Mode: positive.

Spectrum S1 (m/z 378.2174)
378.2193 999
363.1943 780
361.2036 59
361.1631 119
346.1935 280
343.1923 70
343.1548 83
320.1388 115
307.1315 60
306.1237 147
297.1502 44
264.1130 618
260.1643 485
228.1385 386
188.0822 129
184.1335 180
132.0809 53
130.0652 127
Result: Low-mass fragments fit 132.0809 C9H10N+, 130.0652 C9H8N+. Often a marker: 130.0652 (indole methylene); isomers are possible. Retention 8.4 min.

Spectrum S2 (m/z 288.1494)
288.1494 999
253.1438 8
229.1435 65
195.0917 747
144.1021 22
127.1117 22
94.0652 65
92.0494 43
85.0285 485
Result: Low-mass fragments fit 94.0652 C6H8N+, 92.0494 C6H6N+, 85.0285 C4H5O2+. Retention 6.5 min.

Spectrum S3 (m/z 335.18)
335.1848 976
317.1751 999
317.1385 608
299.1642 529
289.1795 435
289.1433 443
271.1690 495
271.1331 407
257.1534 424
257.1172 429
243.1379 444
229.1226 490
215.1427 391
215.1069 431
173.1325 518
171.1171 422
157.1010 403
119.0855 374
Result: Likely calcium adduct ion: CaC14H33NO3S+. Estimated probability 0.58. Retention 6.8 min.

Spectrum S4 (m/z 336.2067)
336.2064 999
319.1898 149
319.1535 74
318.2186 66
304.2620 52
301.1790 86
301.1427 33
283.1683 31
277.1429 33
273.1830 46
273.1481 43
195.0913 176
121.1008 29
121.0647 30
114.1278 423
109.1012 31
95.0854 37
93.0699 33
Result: Low-mass fragments fit 121.1008 C9H13+, 121.0647 C8H9O+, 114.1278 C7H16N+, 109.1012 C8H13+, 95.0854 C7H11+, 93.0699 C7H9+. Retention 8.7 min.

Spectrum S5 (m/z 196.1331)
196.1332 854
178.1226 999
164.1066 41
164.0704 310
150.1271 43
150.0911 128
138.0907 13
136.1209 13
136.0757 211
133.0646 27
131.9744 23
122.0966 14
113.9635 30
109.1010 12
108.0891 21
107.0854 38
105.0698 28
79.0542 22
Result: Low-mass fragments fit 150.0911 C9H12NO+, 136.0757 C8H10NO+. Often a marker: 136.0757 (tyrosine immonium); isomers are possible. Retention 6.2 min.

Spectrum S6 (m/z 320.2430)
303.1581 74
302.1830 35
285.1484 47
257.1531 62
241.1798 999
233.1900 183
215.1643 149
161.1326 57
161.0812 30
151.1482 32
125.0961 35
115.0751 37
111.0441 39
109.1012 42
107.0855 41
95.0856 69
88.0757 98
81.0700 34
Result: Low-mass fragments fit 95.0856 C7H11+, 88.0757 C4H10NO+. Retention 8.6 min.

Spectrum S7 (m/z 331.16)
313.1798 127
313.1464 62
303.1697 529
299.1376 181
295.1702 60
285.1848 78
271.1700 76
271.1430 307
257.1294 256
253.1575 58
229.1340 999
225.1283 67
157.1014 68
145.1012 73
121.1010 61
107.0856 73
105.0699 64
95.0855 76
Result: Low-mass fragments fit 121.1010 C9H13+, 107.0856 C8H11+, 105.0699 C8H9+, 95.0855 C7H11+. Retention 8.7 min.

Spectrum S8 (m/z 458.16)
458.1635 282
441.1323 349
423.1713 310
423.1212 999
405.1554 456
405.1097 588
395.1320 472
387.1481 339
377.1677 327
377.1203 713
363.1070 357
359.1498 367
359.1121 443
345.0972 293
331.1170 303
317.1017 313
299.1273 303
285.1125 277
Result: Likely metal adduct ion. Estimated probability 0.59. Retention 4.0 min.

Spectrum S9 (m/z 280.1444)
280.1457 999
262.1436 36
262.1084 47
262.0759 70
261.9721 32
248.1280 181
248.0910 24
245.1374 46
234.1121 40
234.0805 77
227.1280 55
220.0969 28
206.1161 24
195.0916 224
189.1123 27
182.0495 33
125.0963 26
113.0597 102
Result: Low-mass fragments fit 125.0963 C8H13O+. Retention 5.0 min.

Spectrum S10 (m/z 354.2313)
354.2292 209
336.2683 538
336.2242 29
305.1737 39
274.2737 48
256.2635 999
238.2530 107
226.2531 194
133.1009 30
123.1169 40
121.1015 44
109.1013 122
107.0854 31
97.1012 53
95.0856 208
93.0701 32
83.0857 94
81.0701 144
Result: Low-mass fragments fit 109.1013 C8H13+, 97.1012 C7H13+, 95.0856 C7H11+, 83.0857 C6H11+, 81.0701 C6H9+. Retention 9.7 min.

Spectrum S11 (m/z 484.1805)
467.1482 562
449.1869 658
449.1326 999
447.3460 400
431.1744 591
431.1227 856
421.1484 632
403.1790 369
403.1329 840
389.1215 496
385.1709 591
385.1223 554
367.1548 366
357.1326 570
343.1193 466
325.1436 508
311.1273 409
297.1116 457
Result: Unknown. Retention 4.5 min.

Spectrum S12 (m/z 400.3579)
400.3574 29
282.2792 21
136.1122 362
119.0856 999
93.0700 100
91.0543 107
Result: Low-mass fragments fit 136.1122 C9H14N+, 119.0856 C9H11+, 93.0700 C7H9+, 91.0543 C7H7+. Retention 12.2 min.

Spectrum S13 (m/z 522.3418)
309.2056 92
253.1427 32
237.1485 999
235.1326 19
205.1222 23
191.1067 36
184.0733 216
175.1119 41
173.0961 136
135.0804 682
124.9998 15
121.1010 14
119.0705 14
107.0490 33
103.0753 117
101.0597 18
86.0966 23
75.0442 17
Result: Low-mass fragments fit 135.0804 C9H11O+, 103.0753 C5H11O2+. Retention 10.2 min.

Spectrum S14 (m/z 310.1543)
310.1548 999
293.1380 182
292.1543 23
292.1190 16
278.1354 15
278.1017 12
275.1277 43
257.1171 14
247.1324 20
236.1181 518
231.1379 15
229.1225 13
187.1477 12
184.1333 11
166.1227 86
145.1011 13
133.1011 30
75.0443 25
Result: Low-mass fragments fit 166.1227 C10H16NO+, 133.1011 C10H13+. Retention 5.6 min.

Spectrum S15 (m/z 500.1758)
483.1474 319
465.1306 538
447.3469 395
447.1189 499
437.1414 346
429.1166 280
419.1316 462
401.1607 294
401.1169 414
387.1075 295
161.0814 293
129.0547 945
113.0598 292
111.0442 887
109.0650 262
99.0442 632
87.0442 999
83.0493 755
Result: Low-mass fragments fit 129.0547 C6H9O3+, 113.0598 C6H9O2+, 111.0442 C6H7O2+, 109.0650 C7H9O+, 99.0442 C5H7O2+, 87.0442 C4H7O2+, 83.0493 C5H7O+. Retention 3.9 min.

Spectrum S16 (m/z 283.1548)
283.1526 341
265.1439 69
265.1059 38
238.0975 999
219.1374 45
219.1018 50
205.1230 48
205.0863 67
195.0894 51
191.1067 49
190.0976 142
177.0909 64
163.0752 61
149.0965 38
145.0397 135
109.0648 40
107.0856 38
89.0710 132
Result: Likely calcium adduct ion: CaC10H26N3O2Na+. Estimated probability 0.61. Retention 5.3 min.

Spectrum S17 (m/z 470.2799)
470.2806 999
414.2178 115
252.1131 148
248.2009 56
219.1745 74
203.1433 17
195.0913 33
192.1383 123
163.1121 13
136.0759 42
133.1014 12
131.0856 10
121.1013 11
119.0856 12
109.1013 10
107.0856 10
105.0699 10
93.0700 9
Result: Low-mass fragments fit 163.1121 C11H15O+, 136.0759 C8H10NO+, 133.1014 C10H13+, 131.0856 C10H11+, 121.1013 C9H13+, 119.0856 C9H11+, 109.1013 C8H13+, 107.0856 C8H11+, 105.0699 C8H9+, 93.0700 C7H9+. Often a marker: 136.0759 (tyrosine immonium); isomers are possible. Retention 9.6 min.

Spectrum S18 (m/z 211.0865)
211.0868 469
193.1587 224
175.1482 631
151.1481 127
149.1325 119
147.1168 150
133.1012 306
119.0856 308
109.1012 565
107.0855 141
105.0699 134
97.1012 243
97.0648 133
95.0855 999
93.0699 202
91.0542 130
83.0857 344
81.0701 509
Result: Low-mass fragments fit 147.1168 C11H15+, 133.1012 C10H13+, 119.0856 C9H11+, 109.1012 C8H13+, 107.0855 C8H11+, 105.0699 C8H9+, 97.1012 C7H13+, 97.0648 C6H9O+, 95.0855 C7H11+, 93.0699 C7H9+, 91.0542 C7H7+, 83.0857 C6H11+, 81.0701 C6H9+. Retention 9.3 min.

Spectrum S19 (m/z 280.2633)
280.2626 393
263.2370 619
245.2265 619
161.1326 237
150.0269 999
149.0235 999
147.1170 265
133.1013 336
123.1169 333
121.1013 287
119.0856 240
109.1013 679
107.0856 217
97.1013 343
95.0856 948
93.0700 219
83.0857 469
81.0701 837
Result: Low-mass fragments fit 123.1169 C9H15+, 121.1013 C9H13+, 109.1013 C8H13+, 107.0856 C8H11+, 97.1013 C7H13+, 95.0856 C7H11+, 93.0700 C7H9+, 83.0857 C6H11+, 81.0701 C6H9+. Retention 10.1 min.

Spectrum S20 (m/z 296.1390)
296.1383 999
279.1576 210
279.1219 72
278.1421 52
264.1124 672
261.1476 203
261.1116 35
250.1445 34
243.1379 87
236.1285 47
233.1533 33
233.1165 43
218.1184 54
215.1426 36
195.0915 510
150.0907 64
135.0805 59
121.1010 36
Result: Low-mass fragments fit 135.0805 C9H11O+, 121.1010 C9H13+. Retention 6.4 min.

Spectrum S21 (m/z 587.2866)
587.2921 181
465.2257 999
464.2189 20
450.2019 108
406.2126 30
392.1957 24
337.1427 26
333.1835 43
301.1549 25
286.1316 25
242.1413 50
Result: No confident match or formula. Retention 7.7 min.

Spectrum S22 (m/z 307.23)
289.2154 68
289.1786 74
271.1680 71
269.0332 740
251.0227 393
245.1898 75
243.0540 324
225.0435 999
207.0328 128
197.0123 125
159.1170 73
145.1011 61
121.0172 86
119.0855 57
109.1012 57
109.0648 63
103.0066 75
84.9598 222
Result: No annotation. Retention 8.9 min.

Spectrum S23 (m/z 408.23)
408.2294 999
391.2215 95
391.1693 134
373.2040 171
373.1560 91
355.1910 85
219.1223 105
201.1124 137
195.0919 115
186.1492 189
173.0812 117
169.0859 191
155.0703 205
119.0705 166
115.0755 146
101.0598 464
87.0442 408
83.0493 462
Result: Low-mass fragments fit 173.0812 C8H13O4+, 155.0703 C8H11O3+, 119.0705 C5H11O3+, 115.0755 C6H11O2+, 101.0598 C5H9O2+, 87.0442 C4H7O2+, 83.0493 C5H7O+. Retention 8.2 min.

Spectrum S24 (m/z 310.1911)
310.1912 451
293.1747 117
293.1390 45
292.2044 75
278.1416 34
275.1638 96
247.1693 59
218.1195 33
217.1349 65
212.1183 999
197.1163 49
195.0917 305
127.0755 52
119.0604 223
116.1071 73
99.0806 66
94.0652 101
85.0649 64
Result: Low-mass fragments fit 119.0604 C7H7N2+, 116.1071 C6H14NO+, 99.0806 C6H11O+, 94.0652 C6H8N+, 85.0649 C5H9O+. Retention 8.0 min.

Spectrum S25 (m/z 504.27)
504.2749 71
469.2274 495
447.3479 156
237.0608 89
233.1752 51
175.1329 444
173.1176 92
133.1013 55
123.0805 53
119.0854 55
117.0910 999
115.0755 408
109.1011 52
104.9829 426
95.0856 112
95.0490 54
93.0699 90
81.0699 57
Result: Low-mass fragments fit 173.1176 C9H17O3+, 133.1013 C10H13+, 123.0805 C8H11O+, 119.0854 C9H11+, 117.0910 C6H13O2+, 115.0755 C6H11O2+, 109.1011 C8H13+, 95.0856 C7H11+, 95.0490 C6H7O+, 93.0699 C7H9+, 81.0699 C6H9+. Retention 8.3 min.

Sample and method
Source given for the study: environmental samples
Acquired on: Q Exactive
Study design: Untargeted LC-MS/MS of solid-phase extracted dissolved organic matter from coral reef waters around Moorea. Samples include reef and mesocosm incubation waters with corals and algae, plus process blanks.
Extract: solid-phase extraction (PPL)
Setting: coral reef, Moorea
Material: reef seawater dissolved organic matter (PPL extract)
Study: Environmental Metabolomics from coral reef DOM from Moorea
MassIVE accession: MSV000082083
